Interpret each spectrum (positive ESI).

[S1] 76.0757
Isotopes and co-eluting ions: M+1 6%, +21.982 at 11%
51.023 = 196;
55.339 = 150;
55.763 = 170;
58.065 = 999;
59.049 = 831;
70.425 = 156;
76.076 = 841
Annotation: Likely formula C3H9NO ([M+H]+, ion C3H10NO+). Likely class: Organonitrogen compounds. Eluted at 9.9 min. CE 40.
Annotated peaks: m/z 76.076 precursor | m/z 59.049 C3H7O+ loss of NH3 | m/z 58.065 C3H8N+ loss of H2O
Chance of each structure for C3H9NO [M+H]+: 1-Amino-2-propanol, CC(O)CN 0.14 | Alaninol, CC(N)CO 0.13 | Trimethylamine N-oxide, C[N+](C)(C)[O-] 0.09 | 3-Amino-1-propanol, NCCCO 0.05 | other 0.59

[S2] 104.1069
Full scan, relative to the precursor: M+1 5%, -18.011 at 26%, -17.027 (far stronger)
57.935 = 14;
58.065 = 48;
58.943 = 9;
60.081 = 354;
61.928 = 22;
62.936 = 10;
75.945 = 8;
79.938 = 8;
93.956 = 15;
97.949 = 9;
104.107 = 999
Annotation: Likely Choline, C[N+](C)(C)CCO (C5H14NO, [M]+). Likely class: Organonitrogen compounds. Eluted at 9.9 min. CE 40.
Annotated peaks: m/z 104.107 precursor | m/z 60.081 C3H10N+ protonated trimethylamine | m/z 58.065 C3H8N+ dimethyliminium
Chance of each structure for C5H14NO [M]+: Choline, C[N+](C)(C)CCO 0.85 | other 0.15

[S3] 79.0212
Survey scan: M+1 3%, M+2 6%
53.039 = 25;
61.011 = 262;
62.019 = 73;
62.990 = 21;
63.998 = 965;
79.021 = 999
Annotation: [M+H]+ of C2H6OS; probably Dimethyl sulfoxide, C[S+](C)[O-] or a near isomer. Eluted at 10.0 min. CE 40.
Annotated peaks: m/z 79.021 precursor | m/z 61.011 C2H5S+ loss of H2O
Chance of each structure for C2H6OS [M+H]+: Dimethyl sulfoxide, C[S+](C)[O-] 0.45 | other 0.55

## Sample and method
Organism or sample type: Homo sapiens
Mass spectrometer: Thermo Q Exactive HF-X Orbitrap
Material: monocytes (cultured cells)
Treatment: beta-glucan
Method: reversed phase C18, positive mode
Sample metadata: sample source: Cultured cells; chromatography: Reversed phase; ACQUITY UPLC BEH C18 (100 x 2.1mm,1.7um)
Data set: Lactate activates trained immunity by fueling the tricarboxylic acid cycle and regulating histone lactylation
